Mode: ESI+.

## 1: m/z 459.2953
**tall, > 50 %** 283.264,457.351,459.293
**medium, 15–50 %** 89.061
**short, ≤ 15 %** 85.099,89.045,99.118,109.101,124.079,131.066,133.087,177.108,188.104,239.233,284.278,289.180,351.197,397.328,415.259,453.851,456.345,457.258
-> Losses from the precursor: C6H8O6 to 283.264. Best ion formula, uncertain: C24H43O8+. A better scan would help confirm this. Observed at 7.4 min.

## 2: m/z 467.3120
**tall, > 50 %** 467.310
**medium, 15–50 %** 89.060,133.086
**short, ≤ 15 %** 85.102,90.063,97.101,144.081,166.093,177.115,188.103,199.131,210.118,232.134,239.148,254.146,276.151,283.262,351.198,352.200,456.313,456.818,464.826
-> Best ion formula, uncertain: C23H48O7P+. A better scan would help confirm this. Observed at 7.4 min.

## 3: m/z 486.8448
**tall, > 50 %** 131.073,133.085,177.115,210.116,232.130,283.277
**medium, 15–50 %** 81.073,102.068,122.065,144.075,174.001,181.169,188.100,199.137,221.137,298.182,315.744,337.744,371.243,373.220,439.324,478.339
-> No confident match or formula. Observed at 7.4 min.

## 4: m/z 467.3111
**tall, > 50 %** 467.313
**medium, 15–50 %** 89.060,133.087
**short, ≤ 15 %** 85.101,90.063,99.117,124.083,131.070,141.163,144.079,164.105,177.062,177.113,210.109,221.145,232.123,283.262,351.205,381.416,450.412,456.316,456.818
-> Best ion formula, uncertain: C23H48O7P+. A better scan would help confirm this. Observed at 7.4 min.

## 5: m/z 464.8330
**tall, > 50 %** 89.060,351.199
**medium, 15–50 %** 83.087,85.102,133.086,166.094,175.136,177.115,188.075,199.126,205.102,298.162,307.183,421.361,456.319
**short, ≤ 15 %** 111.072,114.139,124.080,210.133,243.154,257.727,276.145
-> By mass alone: 133.086 C6H13O3+, 89.060 C4H9O2+, 85.102 C6H13+. Commonly read as 133.086 (polyethylene glycol unit), 89.060 (polyethylene glycol unit), though other structures fit. Observed at 7.4 min.

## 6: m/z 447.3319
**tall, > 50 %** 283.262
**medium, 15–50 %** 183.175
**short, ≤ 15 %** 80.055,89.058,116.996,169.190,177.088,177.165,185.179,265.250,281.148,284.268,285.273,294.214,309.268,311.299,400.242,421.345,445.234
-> Best ion formula, uncertain: C24H47O7+. A better scan would help confirm this. Observed at 7.5 min.
Structure candidates for C24H46O7 [M+H]+, most likely first: 15% 2-[2-[2-(2-hexadecanoyloxyethoxy)ethoxy]ethoxy]acetic acid, CCCCCCCCCCCCCCCC(=O)OCCOCCOCCOCC(=O)O; 3% CCCCCCC(O)CCCCCCCCCCC(=O)OC(CO)C1OCC(O)C1O; 3% CCCCCCCCCCCCCCCC(=O)OCCOCC(O)C1OCC(O)C1O; 79% none of these

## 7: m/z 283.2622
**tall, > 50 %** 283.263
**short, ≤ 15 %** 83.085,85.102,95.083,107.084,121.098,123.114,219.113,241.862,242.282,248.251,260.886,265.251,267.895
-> Losses from the precursor: H2O to 265.251. Best ion formula, uncertain: C18H35O2+. A better scan would help confirm this. Observed at 7.5 min.

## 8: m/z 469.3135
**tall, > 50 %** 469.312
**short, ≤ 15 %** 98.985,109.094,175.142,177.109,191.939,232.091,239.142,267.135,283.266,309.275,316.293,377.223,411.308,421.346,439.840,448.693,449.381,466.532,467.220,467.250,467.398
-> Best ion formula, uncertain: C26H45O7+. A better scan would help confirm this. Observed at 7.5 min.

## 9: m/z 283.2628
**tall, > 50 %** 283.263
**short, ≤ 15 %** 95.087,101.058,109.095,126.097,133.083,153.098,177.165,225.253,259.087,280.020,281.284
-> Best ion formula, uncertain: C18H35O2+. Observed at 7.5 min.

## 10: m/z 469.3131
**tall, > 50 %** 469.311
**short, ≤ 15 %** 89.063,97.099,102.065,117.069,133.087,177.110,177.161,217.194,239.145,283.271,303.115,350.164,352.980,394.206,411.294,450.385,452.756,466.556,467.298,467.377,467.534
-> By mass alone: 133.087 C6H13O3+, 117.069 C9H9+, 102.065 C3H8N3O+. Commonly read as 133.087 (polyethylene glycol unit), though other structures fit. Observed at 7.5 min.

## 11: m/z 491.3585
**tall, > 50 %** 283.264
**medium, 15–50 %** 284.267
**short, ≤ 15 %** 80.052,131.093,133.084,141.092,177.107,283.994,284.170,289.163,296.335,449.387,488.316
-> Tentatively CCCCCCCCCCCCCCCC(=O)OCCOCCOCCOCCOCC(=O)O or a related isomer (C26H50O8, [M+H]+). A better scan would help confirm this. Observed at 7.5 min.
Structure candidates for C26H50O8 [M+H]+, most likely first: 67% CCCCCCCCCCCCCCCC(=O)OCCOCCOCCOCCOCC(=O)O; 33% none of these

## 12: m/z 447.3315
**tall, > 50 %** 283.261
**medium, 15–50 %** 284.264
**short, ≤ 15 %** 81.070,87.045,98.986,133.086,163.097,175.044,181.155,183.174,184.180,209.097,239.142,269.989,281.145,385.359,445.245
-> Fragment formulas: 283.261 C18H35O2+, 239.142 C17H19O+, 183.174 C12H23O+, 81.070 C6H9+. Likely formula C24H46O7 ([M+H]+, ion C24H47O7+). Observed at 7.5 min.
Structure candidates for C24H46O7 [M+H]+, most likely first: 46% 2-[2-[2-(2-hexadecanoyloxyethoxy)ethoxy]ethoxy]acetic acid, CCCCCCCCCCCCCCCC(=O)OCCOCCOCCOCC(=O)O; 6% CCCCCCCCCCCCCCCC(=O)OCCOCC(O)C1OCC(O)C1O; 48% none of these

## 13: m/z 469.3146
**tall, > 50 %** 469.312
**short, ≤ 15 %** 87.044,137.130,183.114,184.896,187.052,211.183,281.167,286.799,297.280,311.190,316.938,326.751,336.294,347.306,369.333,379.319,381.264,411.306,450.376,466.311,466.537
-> Best ion formula, uncertain: C26H45O7+. A better scan would help confirm this. Observed at 7.5 min.

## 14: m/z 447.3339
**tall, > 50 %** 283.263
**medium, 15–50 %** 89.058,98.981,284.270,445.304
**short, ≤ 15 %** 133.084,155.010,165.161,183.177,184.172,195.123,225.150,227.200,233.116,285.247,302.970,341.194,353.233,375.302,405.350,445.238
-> Best ion formula, uncertain: C24H47O7+. A better scan would help confirm this. Observed at 7.5 min.
Structure candidates for C24H46O7 [M+H]+, most likely first: 15% 2-[2-[2-(2-hexadecanoyloxyethoxy)ethoxy]ethoxy]acetic acid, CCCCCCCCCCCCCCCC(=O)OCCOCCOCCOCC(=O)O; 3% CCCCCCC(O)CCCCCCCCCCC(=O)OC(CO)C1OCC(O)C1O; 3% CCCCCCCCCCCCCCCC(=O)OCCOCC(O)C1OCC(O)C1O; 79% none of these

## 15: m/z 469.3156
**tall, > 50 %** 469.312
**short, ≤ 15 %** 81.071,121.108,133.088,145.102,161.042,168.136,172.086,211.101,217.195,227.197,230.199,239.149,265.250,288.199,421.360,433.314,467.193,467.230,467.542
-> Best ion formula, uncertain: C26H45O7+. A better scan would help confirm this. Observed at 7.5 min.

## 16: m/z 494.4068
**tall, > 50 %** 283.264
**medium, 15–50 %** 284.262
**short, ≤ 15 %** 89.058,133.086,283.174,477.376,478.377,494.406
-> Main product ions: 477.376 C26H53O7+, 283.174 C12H27O7+. The ion is C26H56NO7+. Some main peaks are unassigned, so the spectrum may be mixed. Observed at 7.5 min.

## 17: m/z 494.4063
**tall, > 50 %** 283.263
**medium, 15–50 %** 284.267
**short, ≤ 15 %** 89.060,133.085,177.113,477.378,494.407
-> Losses from the precursor: NH3 to 477.378. The ion is C26H56NO7+. Some main peaks are unassigned, so the spectrum may be mixed. Observed at 7.6 min.

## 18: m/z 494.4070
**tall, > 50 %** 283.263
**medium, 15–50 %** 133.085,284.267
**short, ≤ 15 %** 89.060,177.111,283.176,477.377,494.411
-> The ion is C26H56NO7+. Some main peaks are unassigned, so the spectrum may be mixed. Observed at 7.6 min.

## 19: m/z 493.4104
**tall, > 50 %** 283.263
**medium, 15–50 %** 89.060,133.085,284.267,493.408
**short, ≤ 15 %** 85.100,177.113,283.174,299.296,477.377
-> Likely formula C27H56O7 ([M+H]+, ion C27H57O7+). Some main peaks are unassigned, so the spectrum may be mixed. Observed at 7.6 min.

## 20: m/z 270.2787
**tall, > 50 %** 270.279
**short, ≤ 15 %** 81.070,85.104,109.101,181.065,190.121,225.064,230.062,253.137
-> The ion is C17H36NO+. A better scan would help confirm this. Observed at 7.6 min.

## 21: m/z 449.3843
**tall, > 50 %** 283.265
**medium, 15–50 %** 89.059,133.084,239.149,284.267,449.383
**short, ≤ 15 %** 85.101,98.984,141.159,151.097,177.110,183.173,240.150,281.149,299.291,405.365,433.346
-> Best ion formula, uncertain: C25H53O6+. A better scan would help confirm this. Some main peaks are unassigned, so the spectrum may be mixed. Observed at 7.6 min.

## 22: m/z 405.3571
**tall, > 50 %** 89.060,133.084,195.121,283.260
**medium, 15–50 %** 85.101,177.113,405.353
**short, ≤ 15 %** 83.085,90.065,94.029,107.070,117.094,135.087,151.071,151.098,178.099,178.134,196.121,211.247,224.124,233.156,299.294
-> Likely formula C23H48O5 ([M+H]+, ion C23H49O5+). A better scan would help confirm this. Observed at 7.6 min.
Structure candidates for C23H48O5 [M+H]+, most likely first: 37% 2-[2-[2-(2-pentadecoxyethoxy)ethoxy]ethoxy]ethanol, CCCCCCCCCCCCCCCOCCOCCOCCOCCO; 3% CC(C)CCCC(C)CCCC(C)CCOCCOCCOCCOCCO; 60% none of these

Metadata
Organism: Homo sapiens
Acquired on: maXis
Study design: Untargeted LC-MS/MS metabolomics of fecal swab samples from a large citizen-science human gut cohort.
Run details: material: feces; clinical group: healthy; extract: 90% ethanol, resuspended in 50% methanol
Project: AmericanGut3K dataset
Tags: Fecal
